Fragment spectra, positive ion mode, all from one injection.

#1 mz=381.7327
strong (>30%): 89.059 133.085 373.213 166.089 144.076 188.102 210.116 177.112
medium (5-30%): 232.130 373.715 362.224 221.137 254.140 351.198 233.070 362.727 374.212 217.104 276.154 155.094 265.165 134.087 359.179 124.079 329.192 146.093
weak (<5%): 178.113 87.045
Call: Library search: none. Formula: undetermined. By mass alone: 144.076 C5H10N3O2+, 89.059 C4H9O2+. Retention 197 s.

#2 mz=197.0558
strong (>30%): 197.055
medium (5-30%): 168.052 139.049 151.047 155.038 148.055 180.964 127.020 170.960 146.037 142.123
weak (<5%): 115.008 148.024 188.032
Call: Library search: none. Formula: undetermined. By mass alone: 139.049 C6H7N2O2+. Retention 153 s.

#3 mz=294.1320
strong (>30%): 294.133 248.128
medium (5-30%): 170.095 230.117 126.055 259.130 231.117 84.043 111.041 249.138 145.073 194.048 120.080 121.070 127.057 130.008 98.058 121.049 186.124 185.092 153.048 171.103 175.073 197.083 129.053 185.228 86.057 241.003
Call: The ion is C15H20NO5+. This scan alone may not settle the call. Confidence 0.94. Retention 136 s.

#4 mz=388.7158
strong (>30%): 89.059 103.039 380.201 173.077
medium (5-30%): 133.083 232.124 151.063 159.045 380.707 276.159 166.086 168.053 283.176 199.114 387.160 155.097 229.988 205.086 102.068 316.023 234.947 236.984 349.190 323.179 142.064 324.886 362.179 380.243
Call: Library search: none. Formula: undetermined. By mass alone: 142.064 C10H8N+, 103.039 C4H7O3+, 89.059 C4H9O2+. Retention 198 s.

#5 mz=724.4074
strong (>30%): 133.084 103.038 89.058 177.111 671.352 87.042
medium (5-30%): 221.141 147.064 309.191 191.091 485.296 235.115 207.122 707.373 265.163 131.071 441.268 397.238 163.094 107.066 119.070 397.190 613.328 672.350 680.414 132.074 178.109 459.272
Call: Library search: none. Formula: undetermined. By mass alone: 119.070 C5H11O3+, 103.038 C4H7O3+. Retention 197 s.

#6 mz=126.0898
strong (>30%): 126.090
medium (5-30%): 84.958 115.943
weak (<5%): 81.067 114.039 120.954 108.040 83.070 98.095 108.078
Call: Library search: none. Formula: undetermined. Neutral losses: H2O to 108.078, CO to 98.095. Retention 125 s.

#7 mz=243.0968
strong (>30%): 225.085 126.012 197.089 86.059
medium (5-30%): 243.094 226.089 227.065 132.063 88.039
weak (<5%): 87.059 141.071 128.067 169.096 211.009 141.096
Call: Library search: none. Formula: undetermined. Neutral losses: H2O to 225.085. By mass alone: 88.039 C3H6NO2+. Retention 39 s.

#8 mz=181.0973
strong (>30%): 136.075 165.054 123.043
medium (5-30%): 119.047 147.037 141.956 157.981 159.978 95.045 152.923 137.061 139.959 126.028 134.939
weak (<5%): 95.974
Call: Tentative composition C9H13N2O2+. This scan alone may not settle the call. Some main peaks are unassigned, so the spectrum may be mixed. Retention 36 s.

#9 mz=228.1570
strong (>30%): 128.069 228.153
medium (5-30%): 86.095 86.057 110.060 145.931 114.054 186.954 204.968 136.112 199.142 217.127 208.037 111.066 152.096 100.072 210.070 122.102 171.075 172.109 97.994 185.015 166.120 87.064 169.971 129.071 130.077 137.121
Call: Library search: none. Formula: undetermined. By mass alone: 136.112 C9H14N+, 114.054 C5H8NO2+, 86.095 C5H12N+. Retention 145 s.

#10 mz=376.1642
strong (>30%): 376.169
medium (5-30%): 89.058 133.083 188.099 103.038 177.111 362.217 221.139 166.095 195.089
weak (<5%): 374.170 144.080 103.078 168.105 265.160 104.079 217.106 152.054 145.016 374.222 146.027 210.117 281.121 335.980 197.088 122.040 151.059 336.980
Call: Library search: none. Formula: undetermined. By mass alone: 144.080 C10H10N+, 103.038 C4H7O3+. Retention 197 s.

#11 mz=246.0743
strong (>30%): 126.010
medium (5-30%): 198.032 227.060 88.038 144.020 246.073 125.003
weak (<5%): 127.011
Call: Probably not a sample metabolite as such: iron adduct ion, FeC10H22OS+. Confidence 0.53. Retention 50 s.

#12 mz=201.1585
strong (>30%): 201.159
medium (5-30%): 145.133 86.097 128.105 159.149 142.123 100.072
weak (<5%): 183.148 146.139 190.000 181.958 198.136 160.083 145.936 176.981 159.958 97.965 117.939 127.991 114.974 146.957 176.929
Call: C10H21N2O2+; most likely C10H20N2O2 as [M+H]+. No structure assigned. This scan alone may not settle the call. Confidence 0.89. Retention 137 s.
Candidates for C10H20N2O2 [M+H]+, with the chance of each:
  CCC(=O)NCCCCCNC(C)=O (in silico) (10%)
  none of these (90%)

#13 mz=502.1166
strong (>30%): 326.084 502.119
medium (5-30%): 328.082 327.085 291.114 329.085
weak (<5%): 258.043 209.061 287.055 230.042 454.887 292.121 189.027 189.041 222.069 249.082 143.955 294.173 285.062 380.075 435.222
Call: [M+H]+ of C24H21ClFN3O6; best candidate, uncertain: Cc1n2c(c[n+]1C1OC(C(=O)[O-])C(O)C(O)C1O)CN=C(c1ccccc1F)c1cc(Cl)ccc1-2. Class: Benzodiazepines. Confidence 0.63. Retention 207 s.
Candidates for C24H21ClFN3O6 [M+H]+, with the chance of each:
  Cc1n2c(c[n+]1C1OC(C(=O)[O-])C(O)C(O)C1O)CN=C(c1ccccc1F)c1cc(Cl)ccc1-2 (63%)
  none of these (37%)

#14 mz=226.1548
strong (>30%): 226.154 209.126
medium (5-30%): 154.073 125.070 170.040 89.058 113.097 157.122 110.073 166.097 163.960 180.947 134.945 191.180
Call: Tentative composition C11H20N3O2+. Retention 45 s.

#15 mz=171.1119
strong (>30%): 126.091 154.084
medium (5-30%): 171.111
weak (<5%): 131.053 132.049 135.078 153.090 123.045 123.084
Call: Likely Levetiracetam, CCC(C(N)=O)N1CCCC1=O (C8H14N2O2, [M+H]+). This scan alone may not settle the call. Confidence 0.83. Retention 127 s.
Candidates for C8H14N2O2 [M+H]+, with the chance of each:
  Levetiracetam, CCC(C(N)=O)N1CCCC1=O (83%)
  none of these (17%)

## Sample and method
Organism or sample type: Homo sapiens
Instrument: maXis
Study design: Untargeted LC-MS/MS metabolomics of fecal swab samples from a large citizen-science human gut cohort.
Material: feces
Clinical group: unhealthy (not otherwise specified)
Extract: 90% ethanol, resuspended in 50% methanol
Project: AmericanGut3K dataset
Repository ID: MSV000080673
